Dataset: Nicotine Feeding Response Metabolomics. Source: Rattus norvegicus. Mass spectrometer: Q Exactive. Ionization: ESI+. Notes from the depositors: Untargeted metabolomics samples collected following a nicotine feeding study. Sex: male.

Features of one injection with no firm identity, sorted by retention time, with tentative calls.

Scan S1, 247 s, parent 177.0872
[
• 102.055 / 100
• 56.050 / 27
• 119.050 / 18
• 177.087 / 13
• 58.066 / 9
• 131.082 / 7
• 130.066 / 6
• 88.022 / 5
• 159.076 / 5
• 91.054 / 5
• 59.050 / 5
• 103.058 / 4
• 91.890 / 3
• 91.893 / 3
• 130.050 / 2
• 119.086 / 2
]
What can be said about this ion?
[M+H]+ of C6H12N2O4, probably Ethylenediaminediacetic acid, O=C(O)CNCCNCC(=O)O. Likely class: Carboxylic acids and derivatives. (p = 0.71).
Peak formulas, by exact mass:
  56.050 C3H6N+
  58.066 C3H8N+
  59.050 C3H7O+
  102.055 C4H8NO2+ from *CCNCC(=O)O
  131.082 C5H11N2O2+
  159.076 C6H11N2O3+
  177.087 C6H13N2O4+ (precursor)
Chance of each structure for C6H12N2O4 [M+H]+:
  Ethylenediaminediacetic acid, O=C(O)CNCCNCC(=O)O (71%)
  2-[2-aminoethyl(carboxymethyl)amino]acetic acid, NCCN(CC(=O)O)CC(=O)O (11%)
  none of these (18%)

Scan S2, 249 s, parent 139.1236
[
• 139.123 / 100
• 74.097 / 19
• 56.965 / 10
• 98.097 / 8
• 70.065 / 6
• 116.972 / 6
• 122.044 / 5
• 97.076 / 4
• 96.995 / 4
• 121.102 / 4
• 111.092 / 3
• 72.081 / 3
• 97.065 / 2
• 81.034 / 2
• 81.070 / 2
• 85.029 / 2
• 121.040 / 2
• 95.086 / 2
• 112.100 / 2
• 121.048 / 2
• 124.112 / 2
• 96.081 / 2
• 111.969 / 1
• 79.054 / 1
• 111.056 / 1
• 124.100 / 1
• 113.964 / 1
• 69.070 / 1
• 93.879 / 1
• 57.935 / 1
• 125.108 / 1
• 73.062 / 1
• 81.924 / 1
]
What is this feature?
Best ion formula, uncertain: C8H15N2+. The call may need more than this one scan. (p = 0.73).
Peak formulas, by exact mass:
  69.070 C5H9+
  70.065 C4H8N+
  72.081 C4H10N+
  74.097 C4H12N+
  79.054 C6H7+
  81.070 C6H9+
  95.086 C7H11+
  96.081 C6H10N+
  97.076 C5H9N2+
  98.097 C6H12N+
  111.092 C6H11N2+
  125.108 C7H13N2+
  139.123 C8H15N2+ (precursor)

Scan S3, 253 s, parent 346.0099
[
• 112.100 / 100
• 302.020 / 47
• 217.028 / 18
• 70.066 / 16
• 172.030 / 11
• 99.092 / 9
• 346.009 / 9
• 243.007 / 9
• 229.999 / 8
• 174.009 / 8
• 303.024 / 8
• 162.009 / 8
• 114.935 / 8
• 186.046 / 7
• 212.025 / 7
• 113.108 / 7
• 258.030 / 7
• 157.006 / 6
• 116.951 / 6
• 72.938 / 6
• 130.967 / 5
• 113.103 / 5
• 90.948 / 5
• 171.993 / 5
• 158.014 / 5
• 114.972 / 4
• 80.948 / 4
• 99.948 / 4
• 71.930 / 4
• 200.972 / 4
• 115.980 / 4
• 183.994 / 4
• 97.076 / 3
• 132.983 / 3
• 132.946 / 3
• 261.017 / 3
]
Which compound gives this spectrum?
Mass differences fit CO2 to 302.020. Low-mass fragments fit 113.108 C6H13N2+, 99.092 C5H11N2+, 70.066 C4H8N+. Commonly read as 70.066 (proline immonium), though other structures fit.

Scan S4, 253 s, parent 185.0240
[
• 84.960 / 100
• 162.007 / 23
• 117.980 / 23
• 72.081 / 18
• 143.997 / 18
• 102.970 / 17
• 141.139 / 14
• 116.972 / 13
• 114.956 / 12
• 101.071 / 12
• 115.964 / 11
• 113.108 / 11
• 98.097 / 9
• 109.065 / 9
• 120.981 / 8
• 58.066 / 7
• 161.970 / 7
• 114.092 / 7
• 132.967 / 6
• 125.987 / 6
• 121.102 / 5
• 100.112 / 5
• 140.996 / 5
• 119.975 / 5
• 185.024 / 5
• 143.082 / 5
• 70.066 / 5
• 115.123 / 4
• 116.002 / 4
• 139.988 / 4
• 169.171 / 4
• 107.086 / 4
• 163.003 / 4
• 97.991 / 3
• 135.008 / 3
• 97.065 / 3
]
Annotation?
Likely inorganic or metal-containing ion. A better scan would help confirm this. (p = 0.78)

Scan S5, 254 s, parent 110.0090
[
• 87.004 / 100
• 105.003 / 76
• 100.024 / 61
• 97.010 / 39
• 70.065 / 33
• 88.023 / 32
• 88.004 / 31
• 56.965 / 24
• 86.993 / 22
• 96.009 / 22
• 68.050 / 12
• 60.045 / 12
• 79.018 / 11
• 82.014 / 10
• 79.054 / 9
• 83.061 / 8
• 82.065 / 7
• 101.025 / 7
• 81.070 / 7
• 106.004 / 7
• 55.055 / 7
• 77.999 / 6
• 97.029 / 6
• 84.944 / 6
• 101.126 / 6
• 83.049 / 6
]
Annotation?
Reads as magnesium adduct ion (MgC3H4NO2+). (p = 0.78)

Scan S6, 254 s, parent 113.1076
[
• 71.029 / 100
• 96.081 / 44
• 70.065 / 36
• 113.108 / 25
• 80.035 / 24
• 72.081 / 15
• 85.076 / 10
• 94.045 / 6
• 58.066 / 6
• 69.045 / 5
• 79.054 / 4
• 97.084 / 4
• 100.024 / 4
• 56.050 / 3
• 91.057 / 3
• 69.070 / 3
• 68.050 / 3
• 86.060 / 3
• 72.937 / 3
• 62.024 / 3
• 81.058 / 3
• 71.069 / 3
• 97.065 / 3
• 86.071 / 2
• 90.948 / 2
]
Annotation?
C6H13N2+; most likely C6H12N2 as [M+H]+. No structure assigned.

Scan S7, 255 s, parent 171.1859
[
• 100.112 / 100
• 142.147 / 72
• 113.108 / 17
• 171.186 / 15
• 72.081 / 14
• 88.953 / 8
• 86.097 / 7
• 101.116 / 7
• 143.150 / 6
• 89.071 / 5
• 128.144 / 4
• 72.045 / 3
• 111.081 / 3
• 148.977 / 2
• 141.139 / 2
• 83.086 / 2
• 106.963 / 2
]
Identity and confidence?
C10H23N2+; most likely C10H22N2 as [M+H]+. No structure assigned. (p = 0.88).
Peak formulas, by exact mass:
  72.081 C4H10N+
  86.097 C5H12N+
  100.112 C6H14N+
  113.108 C6H13N2+
  171.186 C10H23N2+ (precursor)
Chance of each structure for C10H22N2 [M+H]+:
  N,N,N',N'-tetraethylethene-1,2-diamine, CCN(C=CN(CC)CC)CC (15%)
  none of these (85%)

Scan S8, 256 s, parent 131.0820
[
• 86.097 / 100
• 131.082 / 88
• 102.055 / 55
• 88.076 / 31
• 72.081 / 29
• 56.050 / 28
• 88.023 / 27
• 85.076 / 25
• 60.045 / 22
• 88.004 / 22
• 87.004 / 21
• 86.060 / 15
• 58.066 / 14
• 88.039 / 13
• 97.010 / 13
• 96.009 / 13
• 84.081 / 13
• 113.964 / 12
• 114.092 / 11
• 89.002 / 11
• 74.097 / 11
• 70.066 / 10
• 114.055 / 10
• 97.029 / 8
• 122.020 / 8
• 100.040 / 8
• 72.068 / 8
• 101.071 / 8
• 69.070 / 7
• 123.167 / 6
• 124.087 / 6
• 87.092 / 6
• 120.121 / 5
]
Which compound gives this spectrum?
C5H11N2O2+; most likely C5H10N2O2 as [M+H]+. No structure assigned.

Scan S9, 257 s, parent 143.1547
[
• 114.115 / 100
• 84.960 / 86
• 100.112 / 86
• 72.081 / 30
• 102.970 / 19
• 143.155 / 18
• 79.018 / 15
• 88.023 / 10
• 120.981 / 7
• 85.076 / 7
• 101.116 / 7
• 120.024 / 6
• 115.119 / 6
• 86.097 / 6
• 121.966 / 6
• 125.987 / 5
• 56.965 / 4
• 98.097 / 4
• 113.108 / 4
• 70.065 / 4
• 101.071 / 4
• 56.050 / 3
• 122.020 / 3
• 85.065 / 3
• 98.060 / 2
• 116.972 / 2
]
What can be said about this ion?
C8H19N2+; most likely C8H18N2 as [M+H]+. No structure assigned. (p = 0.75).
Peak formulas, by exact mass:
  72.081 C4H10N+
  85.076 C4H9N2+
  86.097 C5H12N+
  98.097 C6H12N+
  100.112 C6H14N+
  143.155 C8H19N2+ (precursor)

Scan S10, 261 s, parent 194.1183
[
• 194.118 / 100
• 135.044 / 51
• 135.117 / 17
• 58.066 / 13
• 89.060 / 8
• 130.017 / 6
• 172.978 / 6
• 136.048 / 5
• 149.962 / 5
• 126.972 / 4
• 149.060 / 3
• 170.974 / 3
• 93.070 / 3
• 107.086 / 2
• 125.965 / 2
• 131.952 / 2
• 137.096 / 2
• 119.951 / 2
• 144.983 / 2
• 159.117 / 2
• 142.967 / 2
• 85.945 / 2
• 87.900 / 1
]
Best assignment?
Best ion formula, uncertain: C11H16NO2+. (p = 0.66).
Peak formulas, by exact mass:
  58.066 C3H8N+
  93.070 C7H9+
  107.086 C8H11+
  135.044 C8H7O2+
  135.117 C10H15+
  149.060 C9H9O2+
  194.118 C11H16NO2+ (precursor)
Chance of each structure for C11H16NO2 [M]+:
  (3-carboxyphenyl)methyl-trimethylazanium, C[N+](C)(C)Cc1cccc(C(=O)O)c1 (47%)
  (4-carboxyphenyl)methyl-trimethylazanium, C[N+](C)(C)Cc1ccc(C(=O)O)cc1 (5%)
  none of these (48%)

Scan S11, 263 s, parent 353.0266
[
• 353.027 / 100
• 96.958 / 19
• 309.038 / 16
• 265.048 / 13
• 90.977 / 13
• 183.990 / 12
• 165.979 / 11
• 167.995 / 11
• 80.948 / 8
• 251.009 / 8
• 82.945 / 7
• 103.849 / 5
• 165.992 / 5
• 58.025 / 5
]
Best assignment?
Likely inorganic or metal-containing ion. A better scan would help confirm this. (p = 0.78)

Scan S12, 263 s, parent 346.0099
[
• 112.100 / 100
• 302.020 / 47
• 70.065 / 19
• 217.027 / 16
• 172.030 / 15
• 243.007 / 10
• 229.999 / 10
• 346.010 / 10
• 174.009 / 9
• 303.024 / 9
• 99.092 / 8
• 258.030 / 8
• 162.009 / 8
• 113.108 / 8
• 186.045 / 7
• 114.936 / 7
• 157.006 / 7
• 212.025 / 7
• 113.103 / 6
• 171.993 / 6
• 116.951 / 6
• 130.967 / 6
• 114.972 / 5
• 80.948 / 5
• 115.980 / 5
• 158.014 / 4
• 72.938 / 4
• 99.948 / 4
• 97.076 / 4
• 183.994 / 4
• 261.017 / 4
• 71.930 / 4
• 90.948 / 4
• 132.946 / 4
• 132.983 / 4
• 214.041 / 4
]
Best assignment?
Mass differences fit CO2 to 302.020. Low-mass fragments fit 113.108 C6H13N2+, 99.092 C5H11N2+, 70.065 C4H8N+. Commonly read as 70.065 (proline immonium), though other structures fit.

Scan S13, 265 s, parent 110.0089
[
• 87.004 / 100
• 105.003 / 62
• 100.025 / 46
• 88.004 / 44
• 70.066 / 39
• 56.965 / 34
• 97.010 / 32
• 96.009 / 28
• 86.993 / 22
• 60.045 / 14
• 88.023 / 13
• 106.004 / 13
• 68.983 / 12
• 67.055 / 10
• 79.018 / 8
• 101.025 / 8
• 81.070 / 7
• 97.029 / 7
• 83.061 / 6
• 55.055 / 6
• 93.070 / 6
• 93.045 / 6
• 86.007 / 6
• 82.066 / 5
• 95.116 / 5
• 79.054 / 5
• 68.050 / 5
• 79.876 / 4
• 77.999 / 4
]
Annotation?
Reads as magnesium adduct ion (MgC3H4NO2+). (p = 0.94)

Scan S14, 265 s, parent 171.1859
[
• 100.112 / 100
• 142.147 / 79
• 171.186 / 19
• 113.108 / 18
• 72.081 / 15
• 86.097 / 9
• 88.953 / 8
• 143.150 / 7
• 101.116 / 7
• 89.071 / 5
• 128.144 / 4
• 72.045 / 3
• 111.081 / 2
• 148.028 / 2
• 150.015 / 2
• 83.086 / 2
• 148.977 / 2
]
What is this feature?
C10H23N2+; most likely C10H22N2 as [M+H]+. No structure assigned. (p = 0.88).
Peak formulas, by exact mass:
  72.081 C4H10N+
  86.097 C5H12N+
  100.112 C6H14N+
  113.108 C6H13N2+
  171.186 C10H23N2+ (precursor)
Chance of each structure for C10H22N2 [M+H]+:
  N,N,N',N'-tetraethylethene-1,2-diamine, CCN(C=CN(CC)CC)CC (15%)
  none of these (85%)

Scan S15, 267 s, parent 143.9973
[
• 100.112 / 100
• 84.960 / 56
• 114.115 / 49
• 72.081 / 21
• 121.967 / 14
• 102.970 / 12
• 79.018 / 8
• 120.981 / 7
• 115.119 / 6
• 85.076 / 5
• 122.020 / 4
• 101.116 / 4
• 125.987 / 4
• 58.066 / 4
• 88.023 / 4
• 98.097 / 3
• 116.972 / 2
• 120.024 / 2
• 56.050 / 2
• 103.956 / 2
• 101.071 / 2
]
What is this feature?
Low-mass fragments fit 79.018 C5H3O+.

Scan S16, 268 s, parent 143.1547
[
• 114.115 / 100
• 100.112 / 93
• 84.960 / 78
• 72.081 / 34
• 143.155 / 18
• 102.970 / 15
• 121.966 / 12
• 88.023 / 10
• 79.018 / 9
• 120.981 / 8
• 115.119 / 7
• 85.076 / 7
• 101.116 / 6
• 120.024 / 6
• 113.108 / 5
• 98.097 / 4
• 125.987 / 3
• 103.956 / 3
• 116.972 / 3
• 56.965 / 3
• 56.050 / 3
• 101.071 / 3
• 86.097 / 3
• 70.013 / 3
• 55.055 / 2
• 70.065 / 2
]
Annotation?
C8H19N2+; most likely C8H18N2 as [M+H]+. No structure assigned. (p = 0.75).
Peak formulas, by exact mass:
  72.081 C4H10N+
  85.076 C4H9N2+
  98.097 C6H12N+
  100.112 C6H14N+
  113.108 C6H13N2+
  143.155 C8H19N2+ (precursor)
